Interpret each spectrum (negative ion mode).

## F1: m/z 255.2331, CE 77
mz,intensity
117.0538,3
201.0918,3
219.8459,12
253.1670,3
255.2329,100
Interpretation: Composition C16H31O2-; not identified further. tR 438 s.

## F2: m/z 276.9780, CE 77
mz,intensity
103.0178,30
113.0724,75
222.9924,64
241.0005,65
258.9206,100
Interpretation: Likely inorganic or metal-containing ion. A better scan would help confirm this. Confidence 0.78. tR 438 s.

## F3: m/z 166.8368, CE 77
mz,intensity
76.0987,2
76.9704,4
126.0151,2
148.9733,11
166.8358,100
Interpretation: Likely inorganic or metal-containing ion. Confidence 0.65. tR 439 s.

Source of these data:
Acquired on: Thermo Orbitrap Exploris 240
Sample: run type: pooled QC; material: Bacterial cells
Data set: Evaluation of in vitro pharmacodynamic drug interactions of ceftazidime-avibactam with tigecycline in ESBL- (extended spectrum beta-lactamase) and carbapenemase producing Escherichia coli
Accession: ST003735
